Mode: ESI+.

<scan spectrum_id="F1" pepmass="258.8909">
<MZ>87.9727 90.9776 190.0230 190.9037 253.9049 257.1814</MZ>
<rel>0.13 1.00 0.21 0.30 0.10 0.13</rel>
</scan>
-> Reads as inorganic or metal-containing ion. Observed at 584 s.

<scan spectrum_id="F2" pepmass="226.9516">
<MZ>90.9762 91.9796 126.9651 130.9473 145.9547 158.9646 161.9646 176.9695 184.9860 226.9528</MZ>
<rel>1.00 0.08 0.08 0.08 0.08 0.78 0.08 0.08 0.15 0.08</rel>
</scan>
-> Reads as inorganic or metal-containing ion. Observed at 595 s.

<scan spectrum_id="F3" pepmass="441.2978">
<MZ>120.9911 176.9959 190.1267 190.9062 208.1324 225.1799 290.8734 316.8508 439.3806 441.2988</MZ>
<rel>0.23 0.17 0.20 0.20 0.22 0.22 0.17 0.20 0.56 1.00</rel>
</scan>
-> Ion formula C26H42NaO4+; adduct and structure open. Another ion of the same compound would help confirm this. Much of the strong signal is not assigned to this ion. Observed at 552 s.

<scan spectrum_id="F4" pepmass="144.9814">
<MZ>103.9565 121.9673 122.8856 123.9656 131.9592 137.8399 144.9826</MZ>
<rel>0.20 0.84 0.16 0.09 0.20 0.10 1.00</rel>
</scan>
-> Reads as inorganic or metal-containing ion. Observed at 576 s.

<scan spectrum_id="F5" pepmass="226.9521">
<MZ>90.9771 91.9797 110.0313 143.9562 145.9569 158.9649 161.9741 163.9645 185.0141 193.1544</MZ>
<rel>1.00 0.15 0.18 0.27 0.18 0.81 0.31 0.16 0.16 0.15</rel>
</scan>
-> Reads as inorganic or metal-containing ion. A better scan would help confirm this. Observed at 591 s.

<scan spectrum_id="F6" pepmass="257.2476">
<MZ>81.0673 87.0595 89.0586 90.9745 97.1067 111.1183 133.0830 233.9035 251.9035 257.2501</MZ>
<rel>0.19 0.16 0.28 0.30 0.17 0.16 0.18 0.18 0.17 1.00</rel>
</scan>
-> Small ions: 89.0586 C4H9O2+. Possible markers: 89.0586 (polyethylene glycol unit). Observed at 561 s.

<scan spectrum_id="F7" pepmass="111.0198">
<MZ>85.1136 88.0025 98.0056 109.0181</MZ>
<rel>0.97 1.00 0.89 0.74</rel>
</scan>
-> Tentative composition C2H8O3P+. A better scan would help confirm this. Much of the strong signal is not assigned to this ion. Observed at 580 s.

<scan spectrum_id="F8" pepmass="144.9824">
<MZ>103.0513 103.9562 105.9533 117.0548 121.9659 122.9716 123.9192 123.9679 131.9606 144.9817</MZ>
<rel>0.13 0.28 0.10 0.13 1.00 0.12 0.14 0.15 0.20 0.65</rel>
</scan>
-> Reads as inorganic or metal-containing ion. Observed at 570 s.

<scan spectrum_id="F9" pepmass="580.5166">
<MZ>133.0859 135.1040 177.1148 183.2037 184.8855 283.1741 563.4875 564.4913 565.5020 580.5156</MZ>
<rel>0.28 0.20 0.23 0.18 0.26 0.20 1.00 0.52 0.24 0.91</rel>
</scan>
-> Precursor loses NH3 to 563.4875. Observed at 569 s.

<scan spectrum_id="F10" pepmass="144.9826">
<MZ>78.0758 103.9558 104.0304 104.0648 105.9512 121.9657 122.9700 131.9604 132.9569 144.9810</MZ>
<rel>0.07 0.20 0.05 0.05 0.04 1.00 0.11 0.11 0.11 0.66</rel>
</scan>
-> Reads as inorganic or metal-containing ion. Observed at 595 s.

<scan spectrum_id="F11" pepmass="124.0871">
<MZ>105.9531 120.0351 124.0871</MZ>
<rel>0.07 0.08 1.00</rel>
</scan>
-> Tentative composition C6H10N3+. A better scan would help confirm this. Observed at 548 s.

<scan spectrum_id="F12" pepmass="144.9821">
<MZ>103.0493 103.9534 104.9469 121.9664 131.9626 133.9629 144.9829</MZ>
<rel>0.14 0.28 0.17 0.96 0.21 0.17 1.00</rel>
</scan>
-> Reads as inorganic or metal-containing ion. Observed at 573 s.

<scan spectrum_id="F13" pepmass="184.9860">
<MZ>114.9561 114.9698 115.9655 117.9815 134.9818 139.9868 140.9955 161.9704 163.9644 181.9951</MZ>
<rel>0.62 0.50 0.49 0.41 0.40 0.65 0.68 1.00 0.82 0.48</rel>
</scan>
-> Reads as inorganic or metal-containing ion. A better scan would help confirm this. Observed at 583 s.

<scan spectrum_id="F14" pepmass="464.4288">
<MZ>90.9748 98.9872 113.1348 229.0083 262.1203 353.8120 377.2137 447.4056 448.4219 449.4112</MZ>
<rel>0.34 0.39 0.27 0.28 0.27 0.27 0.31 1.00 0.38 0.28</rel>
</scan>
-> Tentative composition C26H58NO5+. A better scan would help confirm this. Much of the strong signal is not assigned to this ion. Observed at 548 s.

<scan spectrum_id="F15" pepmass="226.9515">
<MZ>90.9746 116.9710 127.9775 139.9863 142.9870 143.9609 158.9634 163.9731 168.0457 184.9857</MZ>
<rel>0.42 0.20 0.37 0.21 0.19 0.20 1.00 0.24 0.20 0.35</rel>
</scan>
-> Reads as inorganic or metal-containing ion. A better scan would help confirm this. Observed at 581 s.

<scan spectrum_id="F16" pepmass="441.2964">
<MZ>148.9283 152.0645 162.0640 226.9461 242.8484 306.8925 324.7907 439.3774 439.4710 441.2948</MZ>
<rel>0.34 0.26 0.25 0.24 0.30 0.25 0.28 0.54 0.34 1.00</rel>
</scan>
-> Tentative composition C26H42NaO4+. Another ion of the same compound would help confirm this. Much of the strong signal is not assigned to this ion. Observed at 549 s.

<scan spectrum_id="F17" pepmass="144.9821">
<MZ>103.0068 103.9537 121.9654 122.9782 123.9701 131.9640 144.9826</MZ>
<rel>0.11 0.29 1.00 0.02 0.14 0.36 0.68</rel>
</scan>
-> Reads as inorganic or metal-containing ion. Observed at 588 s.

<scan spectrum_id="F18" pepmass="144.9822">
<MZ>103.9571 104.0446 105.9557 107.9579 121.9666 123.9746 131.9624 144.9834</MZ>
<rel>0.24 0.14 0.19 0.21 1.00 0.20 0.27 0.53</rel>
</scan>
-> Reads as inorganic or metal-containing ion. Observed at 560 s.

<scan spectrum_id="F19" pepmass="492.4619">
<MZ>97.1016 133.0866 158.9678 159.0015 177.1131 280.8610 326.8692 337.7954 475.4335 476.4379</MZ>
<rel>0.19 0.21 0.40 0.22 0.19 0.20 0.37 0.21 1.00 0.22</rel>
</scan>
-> Precursor loses NH3 to 475.4335. Small ions: 97.1016 C7H13+. Observed at 574 s.

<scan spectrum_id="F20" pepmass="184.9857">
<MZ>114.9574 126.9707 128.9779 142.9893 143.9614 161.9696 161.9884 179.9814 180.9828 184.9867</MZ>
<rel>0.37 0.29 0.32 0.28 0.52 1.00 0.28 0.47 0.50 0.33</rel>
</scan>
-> Reads as inorganic or metal-containing ion. A better scan would help confirm this. Observed at 594 s.

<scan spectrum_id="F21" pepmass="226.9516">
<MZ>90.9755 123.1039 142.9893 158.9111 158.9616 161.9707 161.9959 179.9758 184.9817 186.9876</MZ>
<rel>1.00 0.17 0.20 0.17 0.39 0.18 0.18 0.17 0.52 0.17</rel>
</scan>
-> Reads as inorganic or metal-containing ion. A better scan would help confirm this. Observed at 588 s.

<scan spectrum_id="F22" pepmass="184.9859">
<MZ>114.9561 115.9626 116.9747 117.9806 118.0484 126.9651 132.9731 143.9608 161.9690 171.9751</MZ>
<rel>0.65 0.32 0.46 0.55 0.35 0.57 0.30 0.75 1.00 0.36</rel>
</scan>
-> Reads as inorganic or metal-containing ion. A better scan would help confirm this. Observed at 576 s.

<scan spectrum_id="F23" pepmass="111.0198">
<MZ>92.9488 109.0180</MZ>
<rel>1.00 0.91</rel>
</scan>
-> Tentative composition C2H8O3P+. A better scan would help confirm this. Observed at 578 s.

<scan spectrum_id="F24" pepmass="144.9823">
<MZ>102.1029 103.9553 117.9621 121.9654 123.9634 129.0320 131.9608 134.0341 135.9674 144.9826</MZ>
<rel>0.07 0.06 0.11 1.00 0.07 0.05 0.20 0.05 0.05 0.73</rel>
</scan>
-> Reads as inorganic or metal-containing ion. Observed at 589 s.

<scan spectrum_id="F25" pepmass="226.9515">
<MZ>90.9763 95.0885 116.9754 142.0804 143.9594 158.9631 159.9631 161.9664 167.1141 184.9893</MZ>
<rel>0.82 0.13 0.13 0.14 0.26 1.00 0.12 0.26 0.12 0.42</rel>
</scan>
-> Reads as inorganic or metal-containing ion. A better scan would help confirm this. Observed at 592 s.

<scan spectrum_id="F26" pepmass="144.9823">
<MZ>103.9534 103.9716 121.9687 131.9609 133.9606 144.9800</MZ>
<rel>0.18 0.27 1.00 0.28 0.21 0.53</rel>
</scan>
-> Reads as inorganic or metal-containing ion. A better scan would help confirm this. Observed at 566 s.

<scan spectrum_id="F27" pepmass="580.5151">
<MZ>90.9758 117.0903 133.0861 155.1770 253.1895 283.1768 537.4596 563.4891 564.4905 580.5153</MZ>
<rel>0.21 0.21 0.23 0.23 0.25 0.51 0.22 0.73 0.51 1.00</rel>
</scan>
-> Precursor loses NH3 to 563.4891. Observed at 571 s.

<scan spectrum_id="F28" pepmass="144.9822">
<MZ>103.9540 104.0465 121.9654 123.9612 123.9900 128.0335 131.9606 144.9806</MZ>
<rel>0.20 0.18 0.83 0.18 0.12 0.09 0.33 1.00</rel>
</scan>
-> Reads as inorganic or metal-containing ion. Observed at 557 s.

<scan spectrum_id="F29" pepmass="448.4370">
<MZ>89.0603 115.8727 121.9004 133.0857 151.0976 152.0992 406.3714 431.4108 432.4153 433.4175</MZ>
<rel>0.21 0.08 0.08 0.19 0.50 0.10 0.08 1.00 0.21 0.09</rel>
<annotation>"" "" "" "" "C6H15O4+" "" "" "C26H55O4+" "" ""</annotation>
</scan>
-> Tentative composition C26H58NO4+. Observed at 574 s.
Candidates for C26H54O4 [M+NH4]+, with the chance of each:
  20% 2-[2-(2-icosoxyethoxy)ethoxy]ethanol, CCCCCCCCCCCCCCCCCCCCOCCOCCOCCO
  80% something else

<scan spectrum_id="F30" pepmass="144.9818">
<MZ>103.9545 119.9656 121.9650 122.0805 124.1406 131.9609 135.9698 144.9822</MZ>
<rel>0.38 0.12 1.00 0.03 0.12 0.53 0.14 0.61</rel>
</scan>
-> Reads as inorganic or metal-containing ion. Observed at 580 s.

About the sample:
Species named by the depositors: Homo sapiens
MS platform: maXis
Study design: Personal beauty products brought in by volunteers were analysed by LC-MS/MS to catalogue ingredients that later appear on skin. The products were sampled before the study (T0) and when volunteers returned to their normal routine (weeks 7-9). Each run is one product from one volunteer.
Run details: method: UPLC-Q-TOF maXis positive mode; material: personal beauty product
Project: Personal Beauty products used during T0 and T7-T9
